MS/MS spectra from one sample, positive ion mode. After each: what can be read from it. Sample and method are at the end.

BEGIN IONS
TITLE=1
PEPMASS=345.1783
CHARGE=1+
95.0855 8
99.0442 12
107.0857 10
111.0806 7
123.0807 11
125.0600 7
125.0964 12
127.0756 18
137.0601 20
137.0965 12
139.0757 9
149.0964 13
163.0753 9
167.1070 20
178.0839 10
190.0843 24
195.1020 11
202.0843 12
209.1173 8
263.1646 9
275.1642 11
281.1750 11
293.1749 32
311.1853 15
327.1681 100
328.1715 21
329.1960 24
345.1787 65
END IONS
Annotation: Neutral losses: H2O to 327.1681. Fragments with one fitting formula: 149.0964 C10H13O+, 139.0757 C8H11O2+, 137.0965 C9H13O+, 137.0601 C8H9O2+, 127.0756 C7H11O2+, 125.0964 C8H13O+, 125.0600 C7H9O2+, 123.0807 C8H11O+, 111.0806 C7H11O+, 107.0857 C8H11+, 99.0442 C5H7O2+, 95.0855 C7H11+. Formula candidates: C17H26N2NaO4+ (84% of fragment height). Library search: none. Retention time: 188 s.

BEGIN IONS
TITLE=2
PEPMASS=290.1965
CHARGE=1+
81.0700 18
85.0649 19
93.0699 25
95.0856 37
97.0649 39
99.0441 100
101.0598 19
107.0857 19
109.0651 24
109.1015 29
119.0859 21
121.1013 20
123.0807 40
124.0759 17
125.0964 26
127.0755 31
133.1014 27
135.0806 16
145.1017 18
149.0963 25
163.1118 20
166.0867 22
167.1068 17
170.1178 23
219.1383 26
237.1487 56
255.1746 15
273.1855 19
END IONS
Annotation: Best ion formula, uncertain: C14H28NO5+. (p = 0.86). Retention time: 189 s.
Fragment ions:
  81.0700 C6H9+
  85.0649 C5H9O+
  93.0699 C7H9+
  95.0856 C7H11+
  97.0649 C6H9O+
  99.0441 C5H7O2+
  101.0598 C5H9O2+
  107.0857 C8H11+
  109.0651 C7H9O+
  109.1015 C8H13+
  119.0859 C9H11+
  121.1013 C9H13+
  123.0807 C8H11O+
  125.0964 C8H13O+
  127.0755 C7H11O2+
  133.1014 C10H13+
  135.0806 C9H11O+
  145.1017 C11H13+
  149.0963 C10H13O+
  163.1118 C11H15O+
  170.1178 C9H16NO2+
  219.1383 C14H19O2+
  237.1487 C14H21O3+

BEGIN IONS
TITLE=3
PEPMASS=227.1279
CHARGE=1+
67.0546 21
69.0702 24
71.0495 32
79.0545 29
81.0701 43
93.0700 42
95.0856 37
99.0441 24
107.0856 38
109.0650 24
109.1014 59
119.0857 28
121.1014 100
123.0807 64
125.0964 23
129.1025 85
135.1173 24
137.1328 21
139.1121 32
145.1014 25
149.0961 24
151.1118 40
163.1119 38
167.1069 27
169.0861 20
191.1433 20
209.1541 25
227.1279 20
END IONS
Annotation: Neutral losses: C2H4O2 to 167.1069, CH2O2 + H2O to 163.1119, C5H8O4 to 95.0856, C6H10O4 to 81.0701. Fragments with one fitting formula: 163.1119 C11H15O+, 151.1118 C10H15O+, 149.0961 C10H13O+, 139.1121 C9H15O+, 137.1328 C10H17+, 135.1173 C10H15+, 125.0964 C8H13O+, 123.0807 C8H11O+, 121.1014 C9H13+, 119.0857 C9H11+, 109.1014 C8H13+, 109.0650 C7H9O+, 107.0856 C8H11+, 99.0441 C5H7O2+, 95.0856 C7H11+, 93.0700 C7H9+, 81.0701 C6H9+, 79.0545 C6H7+, 71.0495 C4H7O+, 69.0702 C5H9+, 67.0546 C5H7+. No confident formula. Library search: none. Retention time: 190 s.

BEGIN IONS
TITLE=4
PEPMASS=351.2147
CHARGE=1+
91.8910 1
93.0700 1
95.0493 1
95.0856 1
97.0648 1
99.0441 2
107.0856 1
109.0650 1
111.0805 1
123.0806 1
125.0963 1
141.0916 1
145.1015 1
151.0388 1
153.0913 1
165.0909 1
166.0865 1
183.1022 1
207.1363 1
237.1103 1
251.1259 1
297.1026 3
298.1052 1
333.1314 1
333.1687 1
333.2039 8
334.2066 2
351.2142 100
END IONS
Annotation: Best ion formula, uncertain: C18H32NaO5+. (p = 0.60). Retention time: 190 s.
Fragment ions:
  93.0700 C7H9+
  95.0493 C6H7O+
  95.0856 C7H11+
  97.0648 C6H9O+
  99.0441 C5H7O2+
  107.0856 C8H11+
  109.0650 C7H9O+
  111.0805 C7H11O+
  123.0806 C8H11O+
  125.0963 C8H13O+
  141.0916 C8H13O2+
  145.1015 C11H13+
  151.0388 C8H7O3+
  153.0913 C9H13O2+
  165.0909 C10H13O2+
  183.1022 C10H15O3+
  207.1363 C11H20NaO2+
  237.1103 C11H18NaO4+
  251.1259 C12H20NaO4+
  333.2039 C18H30NaO4+
  351.2142 precursor

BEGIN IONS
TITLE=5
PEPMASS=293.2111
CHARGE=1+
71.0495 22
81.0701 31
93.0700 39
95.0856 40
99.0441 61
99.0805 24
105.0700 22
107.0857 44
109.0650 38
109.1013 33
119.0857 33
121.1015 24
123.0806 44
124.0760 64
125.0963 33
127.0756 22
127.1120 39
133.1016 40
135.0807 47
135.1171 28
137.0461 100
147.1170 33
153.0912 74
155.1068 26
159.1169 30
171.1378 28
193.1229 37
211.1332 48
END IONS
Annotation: Ion C18H29O3+, likely [M+H]+ of C18H28O3; structure open. (p = 0.87). Retention time: 191 s.
Fragment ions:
  71.0495 C4H7O+
  81.0701 C6H9+
  93.0700 C7H9+
  95.0856 C7H11+
  99.0441 C5H7O2+
  99.0805 C6H11O+
  105.0700 C8H9+
  107.0857 C8H11+
  109.0650 C7H9O+
  109.1013 C8H13+
  119.0857 C9H11+
  121.1015 C9H13+
  123.0806 C8H11O+
  125.0963 C8H13O+
  127.0756 C7H11O2+
  127.1120 C8H15O+
  133.1016 C10H13+
  135.0807 C9H11O+
  135.1171 C10H15+
  147.1170 C11H15+
  153.0912 C9H13O2+
  155.1068 C9H15O2+
  159.1169 C12H15+
  171.1378 C10H19O2+
  193.1229 C12H17O2+
  211.1332 C12H19O3+

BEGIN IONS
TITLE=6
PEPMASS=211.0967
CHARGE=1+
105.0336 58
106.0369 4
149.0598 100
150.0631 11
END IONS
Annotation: [M+H]+ of C11H14O4; a weak lead is 2-(2-Hydroxyethoxy)ethyl benzoate, O=C(OCCOCCO)c1ccccc1 or something close to it. (p = 0.52). Retention time: 192 s.
Structure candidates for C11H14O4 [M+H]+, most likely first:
  2-(2-Hydroxyethoxy)ethyl benzoate, O=C(OCCOCCO)c1ccccc1, p=0.44
  not listed, p=0.56
Fragment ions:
  105.0336 C7H5O+
  149.0598 C9H9O2+

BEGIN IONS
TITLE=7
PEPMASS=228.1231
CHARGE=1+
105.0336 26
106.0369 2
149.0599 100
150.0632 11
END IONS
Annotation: [M+NH4]+ of C11H14O4, probably 2-(2-Hydroxyethoxy)ethyl benzoate, O=C(OCCOCCO)c1ccccc1. Likely class: Benzene and substituted derivatives. (p = 0.82). Retention time: 193 s.
Structure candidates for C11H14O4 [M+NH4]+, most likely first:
  2-(2-Hydroxyethoxy)ethyl benzoate, O=C(OCCOCCO)c1ccccc1, p=0.82
  not listed, p=0.18
Fragment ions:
  105.0336 C7H5O+ benzoyl
  149.0599 C9H9O2+

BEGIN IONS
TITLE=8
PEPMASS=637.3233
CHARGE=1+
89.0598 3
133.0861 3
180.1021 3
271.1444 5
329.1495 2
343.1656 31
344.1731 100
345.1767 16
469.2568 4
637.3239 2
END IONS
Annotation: Best ion formula, uncertain: C34H45N4O8+. Another ion of the same compound would help confirm this. (p = 0.63). Retention time: 193 s.
Fragment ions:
  271.1444 C16H19N2O2+
  343.1656 C19H23N2O4+
  344.1731 C19H24N2O4+•
  637.3239 precursor

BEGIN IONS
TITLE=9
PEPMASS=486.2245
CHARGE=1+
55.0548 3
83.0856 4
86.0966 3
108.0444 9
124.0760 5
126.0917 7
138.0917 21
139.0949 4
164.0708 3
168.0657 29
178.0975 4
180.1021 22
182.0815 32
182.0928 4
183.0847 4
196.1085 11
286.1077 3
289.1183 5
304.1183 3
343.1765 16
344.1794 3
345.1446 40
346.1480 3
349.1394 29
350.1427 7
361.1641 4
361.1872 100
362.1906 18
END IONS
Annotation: Fragments with one fitting formula: 168.0657 C8H10NO3+, 138.0917 C8H12NO+, 126.0917 C7H12NO+, 108.0444 C6H6NO+. No confident formula. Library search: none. Retention time: 194 s.

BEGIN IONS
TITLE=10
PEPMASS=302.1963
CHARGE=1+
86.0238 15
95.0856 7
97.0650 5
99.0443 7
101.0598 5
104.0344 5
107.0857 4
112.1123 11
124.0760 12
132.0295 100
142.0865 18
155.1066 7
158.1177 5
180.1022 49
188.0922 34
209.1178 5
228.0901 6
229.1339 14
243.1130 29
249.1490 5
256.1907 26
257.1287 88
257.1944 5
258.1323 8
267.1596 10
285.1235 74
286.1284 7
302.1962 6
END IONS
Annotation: Ion C15H28NO5+, likely [M+H]+ of C15H27NO5; structure open. Some main peaks are unassigned, so the spectrum may be mixed. Retention time: 195 s.

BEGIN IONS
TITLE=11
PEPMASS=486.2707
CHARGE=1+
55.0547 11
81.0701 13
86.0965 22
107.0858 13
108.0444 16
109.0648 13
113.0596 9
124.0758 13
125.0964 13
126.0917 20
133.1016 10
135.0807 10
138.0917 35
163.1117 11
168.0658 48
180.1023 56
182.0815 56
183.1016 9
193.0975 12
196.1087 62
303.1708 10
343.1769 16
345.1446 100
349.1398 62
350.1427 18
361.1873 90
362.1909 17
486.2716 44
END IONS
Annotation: Fragments with one fitting formula: 168.0658 C8H10NO3+, 163.1117 C11H15O+, 138.0917 C8H12NO+, 135.0807 C9H11O+, 133.1016 C10H13+, 126.0917 C7H12NO+, 125.0964 C8H13O+, 124.0758 C7H10NO+, 113.0596 C6H9O2+, 109.0648 C7H9O+, 108.0444 C6H6NO+, 107.0858 C8H11+, 86.0965 C5H12N+, 81.0701 C6H9+, 55.0547 C4H7+. Possible markers: 86.0965 (leucine or isoleucine immonium). No confident formula. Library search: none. Retention time: 195 s.

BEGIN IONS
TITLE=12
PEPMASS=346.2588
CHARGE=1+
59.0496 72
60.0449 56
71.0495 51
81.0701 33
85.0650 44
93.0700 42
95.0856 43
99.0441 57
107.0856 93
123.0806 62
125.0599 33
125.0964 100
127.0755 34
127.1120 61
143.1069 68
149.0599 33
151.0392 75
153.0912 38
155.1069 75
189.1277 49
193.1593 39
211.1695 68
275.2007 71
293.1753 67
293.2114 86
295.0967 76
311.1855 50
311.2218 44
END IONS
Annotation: Best ion formula, uncertain: C18H36NO5+. (p = 0.80). Retention time: 196 s.
Fragment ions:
  59.0496 C3H7O+
  71.0495 C4H7O+
  81.0701 C6H9+
  85.0650 C5H9O+
  93.0700 C7H9+
  95.0856 C7H11+
  99.0441 C5H7O2+
  107.0856 C8H11+
  123.0806 C8H11O+
  125.0599 C7H9O2+
  125.0964 C8H13O+
  127.0755 C7H11O2+
  127.1120 C8H15O+
  143.1069 C8H15O2+
  149.0599 C9H9O2+
  151.0392 C8H7O3+
  153.0912 C9H13O2+
  155.1069 C9H15O2+
  189.1277 C13H17O+
  211.1695 C13H23O2+
  275.2007 C18H27O2+
  293.2114 C18H29O3+
  311.2218 C18H31O4+

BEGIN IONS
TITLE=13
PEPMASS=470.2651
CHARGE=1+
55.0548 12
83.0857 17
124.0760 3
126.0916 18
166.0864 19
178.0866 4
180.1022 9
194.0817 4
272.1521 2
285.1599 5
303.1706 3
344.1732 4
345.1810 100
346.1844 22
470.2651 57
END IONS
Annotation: Best ion formula, uncertain: C26H36N3O5+. May be an in-source fragment. (p = 0.82). Retention time: 197 s.
Fragment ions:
  55.0548 C4H7+
  83.0857 C6H11+
  126.0916 C7H12NO+
  166.0864 C9H12NO2+
  178.0866 C10H12NO2+
  180.1022 C10H14NO2+
  194.0817 C10H12NO3+
  285.1599 C17H21N2O2+
  345.1810 C19H25N2O4+
  470.2651 precursor

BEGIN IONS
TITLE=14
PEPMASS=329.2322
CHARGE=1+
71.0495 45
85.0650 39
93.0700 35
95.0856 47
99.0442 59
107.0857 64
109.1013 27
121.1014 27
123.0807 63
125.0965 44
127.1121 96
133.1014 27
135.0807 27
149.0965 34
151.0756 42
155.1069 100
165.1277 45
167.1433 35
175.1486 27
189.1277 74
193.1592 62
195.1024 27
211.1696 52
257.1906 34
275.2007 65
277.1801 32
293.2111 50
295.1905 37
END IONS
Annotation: Ion C18H33O5+, likely [M+H]+ of C18H32O5; structure open. (p = 0.82). Retention time: 198 s.
Fragment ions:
  71.0495 C4H7O+
  85.0650 C5H9O+
  93.0700 C7H9+
  95.0856 C7H11+
  99.0442 C5H7O2+
  107.0857 C8H11+
  109.1013 C8H13+
  121.1014 C9H13+
  123.0807 C8H11O+
  125.0965 C8H13O+
  127.1121 C8H15O+
  133.1014 C10H13+
  135.0807 C9H11O+
  149.0965 C10H13O+
  151.0756 C9H11O2+
  155.1069 C9H15O2+
  165.1277 C11H17O+
  167.1433 C11H19O+
  175.1486 C13H19+
  193.1592 C13H21O+
  211.1696 C13H23O2+
  257.1906 C18H25O+
  275.2007 C18H27O2+
  277.1801 C17H25O3+
  293.2111 C18H29O3+
  295.1905 C17H27O4+

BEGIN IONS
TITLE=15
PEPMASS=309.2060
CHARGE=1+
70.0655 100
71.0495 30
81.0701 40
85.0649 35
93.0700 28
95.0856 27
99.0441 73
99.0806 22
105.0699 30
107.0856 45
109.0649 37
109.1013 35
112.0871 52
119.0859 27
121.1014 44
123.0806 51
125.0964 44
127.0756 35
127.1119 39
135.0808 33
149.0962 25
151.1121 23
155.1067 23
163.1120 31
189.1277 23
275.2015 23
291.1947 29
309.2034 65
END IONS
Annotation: Neutral losses: H2O to 291.1947. Fragments with one fitting formula: 163.1120 C11H15O+, 155.1067 C9H15O2+, 151.1121 C10H15O+, 149.0962 C10H13O+, 135.0808 C9H11O+, 127.1119 C8H15O+, 127.0756 C7H11O2+, 125.0964 C8H13O+, 123.0806 C8H11O+, 121.1014 C9H13+, 119.0859 C9H11+, 112.0871 C5H10N3+, 109.1013 C8H13+, 109.0649 C7H9O+, 107.0856 C8H11+, 105.0699 C8H9+, 99.0806 C6H11O+, 99.0441 C5H7O2+, 95.0856 C7H11+, 93.0700 C7H9+, 85.0649 C5H9O+, 81.0701 C6H9+, 71.0495 C4H7O+, 70.0655 C4H8N+. Possible markers: 70.0655 (proline immonium). No confident formula. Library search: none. Retention time: 198 s.

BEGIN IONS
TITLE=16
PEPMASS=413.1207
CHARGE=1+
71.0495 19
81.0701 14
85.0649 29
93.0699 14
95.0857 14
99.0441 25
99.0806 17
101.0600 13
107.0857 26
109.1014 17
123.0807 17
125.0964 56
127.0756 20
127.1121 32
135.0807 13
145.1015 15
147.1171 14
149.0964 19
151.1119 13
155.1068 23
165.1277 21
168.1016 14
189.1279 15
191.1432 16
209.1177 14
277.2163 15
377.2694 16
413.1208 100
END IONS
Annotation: Ion C20H22NaO8+, likely [M+Na]+ of C20H22O8; structure open. (p = 0.72). Retention time: 198 s.
Structure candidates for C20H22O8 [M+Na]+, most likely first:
  Piceid, OCC1OC(Oc2cc(O)cc(C=Cc3ccc(O)cc3)c2)C(O)C(O)C1O, p=0.10
  CC(C)C12OC1C1OC13C1(OC1C(O)C1(O)C4=C(CCC13C)C(=O)OC4)C2=O, p=0.05
  not listed, p=0.85
Fragment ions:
  71.0495 C4H7O+
  81.0701 C6H9+
  85.0649 C5H9O+
  93.0699 C7H9+
  95.0857 C7H11+
  99.0441 C5H7O2+
  99.0806 C6H11O+
  101.0600 C5H9O2+
  107.0857 C8H11+
  109.1014 C8H13+
  123.0807 C8H11O+
  125.0964 C8H13O+
  127.0756 C7H11O2+
  127.1121 C8H15O+
  135.0807 C9H11O+
  145.1015 C11H13+
  147.1171 C11H15+
  149.0964 C10H13O+
  151.1119 C10H15O+
  155.1068 C9H15O2+
  165.1277 C11H17O+
  189.1279 C13H17O+
  191.1432 C13H19O+
  209.1177 C12H17O3+
  413.1208 precursor

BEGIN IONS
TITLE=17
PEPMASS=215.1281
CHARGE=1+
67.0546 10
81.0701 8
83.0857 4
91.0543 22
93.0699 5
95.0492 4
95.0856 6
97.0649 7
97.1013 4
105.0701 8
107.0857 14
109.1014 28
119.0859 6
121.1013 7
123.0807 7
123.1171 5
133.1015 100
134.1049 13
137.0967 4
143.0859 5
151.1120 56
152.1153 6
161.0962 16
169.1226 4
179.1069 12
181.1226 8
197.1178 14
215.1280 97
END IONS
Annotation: A weak lead: FA 11:2;O2, C11H18O4, [M+H]+. (p = 0.60). Retention time: 199 s.
Fragment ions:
  67.0546 C5H7+
  81.0701 C6H9+
  91.0543 C7H7+
  93.0699 C7H9+
  95.0856 C7H11+
  97.0649 C6H9O+
  97.1013 C7H13+
  105.0701 C8H9+
  107.0857 C8H11+
  109.1014 C8H13+
  119.0859 C9H11+
  121.1013 C9H13+
  123.0807 C8H11O+
  123.1171 C9H15+
  133.1015 C10H13+
  143.0859 C11H11+
  151.1120 C10H15O+
  161.0962 C11H13O+
  179.1069 C11H15O2+
  197.1178 C11H17O3+
  215.1280 precursor

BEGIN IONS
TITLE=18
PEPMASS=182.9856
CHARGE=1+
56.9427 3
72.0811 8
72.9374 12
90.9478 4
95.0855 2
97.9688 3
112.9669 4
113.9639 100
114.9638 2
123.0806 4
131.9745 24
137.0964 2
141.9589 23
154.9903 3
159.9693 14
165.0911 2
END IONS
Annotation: Likely inorganic or metal-containing ion. (p = 0.80). Retention time: 203 s.

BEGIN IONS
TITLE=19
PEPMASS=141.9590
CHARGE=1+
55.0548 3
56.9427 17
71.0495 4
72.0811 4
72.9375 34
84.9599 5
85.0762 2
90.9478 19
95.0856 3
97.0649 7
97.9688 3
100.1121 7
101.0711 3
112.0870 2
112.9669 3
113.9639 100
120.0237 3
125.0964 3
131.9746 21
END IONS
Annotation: Likely inorganic or metal-containing ion. (p = 0.80). Retention time: 203 s.

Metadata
Species: Homo sapiens
MS platform: Q Exactive
Study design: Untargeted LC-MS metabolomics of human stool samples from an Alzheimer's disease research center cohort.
Run details: material: stool
Dataset: U19 Stanford ADRC Samples
Tags: metabolomics, stool samples
MassIVE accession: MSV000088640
